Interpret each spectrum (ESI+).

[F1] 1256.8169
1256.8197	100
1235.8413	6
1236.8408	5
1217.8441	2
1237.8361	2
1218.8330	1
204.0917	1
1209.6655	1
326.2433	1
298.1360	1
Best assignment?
Best ion formula, uncertain: C62H111N11NaO14+. RT 6.4 min.

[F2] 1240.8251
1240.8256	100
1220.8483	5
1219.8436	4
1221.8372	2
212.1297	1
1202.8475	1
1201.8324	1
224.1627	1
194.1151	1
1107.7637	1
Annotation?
Best ion formula, uncertain: C62H111N11NaO13+. RT 7.2 min.

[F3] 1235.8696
1218.8433	100	C62H112N11O13+ (loss of NH3)
1219.8419	89
224.1643	27	C13H22NO2+
1220.8464	24
1200.8358	18	C62H110N11O12+ (loss of H2O + NH3)
425.3145	15
212.1282	14	C11H18NO3+
1201.8335	13	C62H111N11O12+•
1221.8440	11
709.4824	10
Which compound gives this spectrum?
Likely formula C62H111N11O13 ([M+NH4]+, ion C62H115N12O13+). Class: Peptidomimetics. RT 7.3 min.
Possible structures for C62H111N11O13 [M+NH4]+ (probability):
- Cyclosporin C, CC=CCC(C)C(O)C1C(=O)NC(C(C)O)C(=O)N(C)CC(=O)N(C)C(CC(C)C)C(=O)NC(C(C)C)C(=O)N(C)C(CC(C)C)C(=O)NC(C)C(=O)NC(C)C(=O)N(C)C(CC(C)C)C(=O)N(C)C(CC(C)C)C(=O)N(C)C(C(C)C)C(=O)N1C: 0.30
- [8'-Hydroxy-MeBmt]1-CsA, CCC1NC(=O)C(C(O)C(C)CC=CCO)N(C)C(=O)C(C(C)C)N(C)C(=O)C(CC(C)C)N(C)C(=O)C(CC(C)C)N(C)C(=O)C(C)NC(=O)C(C)NC(=O)C(CC(C)C)N(C)C(=O)C(C(C)C)NC(=O)C(CC(C)C)N(C)C(=O)CN(C)C1=O: 0.17
- CC=CCC(C)C(O)C1C(=O)NC(CC)C(=O)N(C)CC(=O)N(C)C(CC(C)C)C(=O)NC(C(C)C)C(=O)N(C)C(CC(C)C)C(=O)NC(C)C(=O)NC(C)C(=O)N(C)C(CC(C)C)C(=O)N(C)C(CC(C)C)C(=O)N(C)C(O)(C(C)C)C(=O)N1C: 0.05
- CC=CCC(C)C(O)C1C(=O)NC(CC)C(=O)N(C)CC(=O)N(C)C(CC(C)C)C(=O)NC(C(C)C)C(=O)N(C)C(CC(C)C)C(=O)NC(C)C(=O)NC(C)C(=O)N(C)C(CC(C)C)C(=O)N(C)C(CC(C)(C)O)C(=O)N(C)C(C(C)C)C(=O)N1C: 0.03
- CC=CCC(C)C(O)C1C(=O)NC(CC)C(=O)N(C)C(CO)C(=O)N(C)C(C(C)C)C(=O)NC(C(C)C)C(=O)N(C)C(CC(C)C)C(=O)NC(C)C(=O)NC(C)C(=O)N(C)C(CC(C)C)C(=O)N(C)C(CC(C)C)C(=O)N(C)C(C(C)C)C(=O)N1C: 0.03
- something else: 0.42

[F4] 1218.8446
1218.8434	100	C62H112N11O13+ (precursor)
224.1642	26	C13H22NO2+
212.1271	23	C11H18NO3+
199.1432	18	C10H19N2O2+
1200.8356	17	C62H110N11O12+ (loss of H2O)
1201.8247	14
298.2130	13
709.4834	13
156.1007	13	C8H14NO2+
425.3094	12
What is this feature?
Likely formula C62H111N11O13 ([M+H]+, ion C62H112N11O13+). RT 7.3 min.
Possible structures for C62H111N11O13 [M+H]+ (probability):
- Cyclosporin C, CC=CCC(C)C(O)C1C(=O)NC(C(C)O)C(=O)N(C)CC(=O)N(C)C(CC(C)C)C(=O)NC(C(C)C)C(=O)N(C)C(CC(C)C)C(=O)NC(C)C(=O)NC(C)C(=O)N(C)C(CC(C)C)C(=O)N(C)C(CC(C)C)C(=O)N(C)C(C(C)C)C(=O)N1C: 0.30
- [8'-Hydroxy-MeBmt]1-CsA, CCC1NC(=O)C(C(O)C(C)CC=CCO)N(C)C(=O)C(C(C)C)N(C)C(=O)C(CC(C)C)N(C)C(=O)C(CC(C)C)N(C)C(=O)C(C)NC(=O)C(C)NC(=O)C(CC(C)C)N(C)C(=O)C(C(C)C)NC(=O)C(CC(C)C)N(C)C(=O)CN(C)C1=O: 0.22
- CC=CCC(C)C(O)C1C(=O)NC(CCO)C(=O)N(C)CC(=O)N(C)C(CC(C)C)C(=O)NC(C(C)C)C(=O)N(C)C(CC(C)C)C(=O)NC(C)C(=O)NC(C)C(=O)N(C)C(CC(C)C)C(=O)N(C)C(CC(C)C)C(=O)N(C)C(C(C)C)C(=O)N1C: 0.08
- CCC1NC(=O)C(C2OC(C)(O)CCC2C)N(C)C(=O)C(C(C)C)N(C)C(=O)C(CC(C)C)N(C)C(=O)C(CC(C)C)N(C)C(=O)C(C)NC(=O)C(C)NC(=O)C(CC(C)C)N(C)C(=O)C(C(C)C)NC(=O)C(CC(C)C)N(C)C(=O)CN(C)C1=O: 0.07
- CC=CCC(C)C(O)C1C(=O)NC(CC)C(=O)N(C)CC(=O)N(C)C(CC(C)(C)O)C(=O)NC(C(C)C)C(=O)N(C)C(CC(C)C)C(=O)NC(C)C(=O)NC(C)C(=O)N(C)C(CC(C)C)C(=O)N(C)C(CC(C)C)C(=O)N(C)C(C(C)C)C(=O)N1C: 0.04
- something else: 0.29

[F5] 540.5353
300.2899	100	C18H38NO2+
282.2796	78	C18H36NO+
270.2779	74	C17H36NO+
284.2928	53
540.5350	37
524.5020	36	C33H66NO3+ (loss of CH4)
538.5280	36
506.4897	28	C33H64NO2+ (loss of CH6O)
252.2662	26
301.2937	23
What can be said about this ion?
Best ion formula, uncertain: C34H70NO3+. RT 9.8 min.

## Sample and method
Organism: Mus musculus
MS platform: impact
Study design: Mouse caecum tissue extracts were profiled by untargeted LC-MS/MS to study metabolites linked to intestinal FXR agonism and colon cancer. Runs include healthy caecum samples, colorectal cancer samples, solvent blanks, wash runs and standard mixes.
Extract: methanol-water (1:1)
Method: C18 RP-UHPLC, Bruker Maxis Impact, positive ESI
Health: healthy
Material: caecum tissue
Project: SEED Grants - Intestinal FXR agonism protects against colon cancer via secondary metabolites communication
Tags: SEED Grants, Mouse, GNPS, Metabolomics
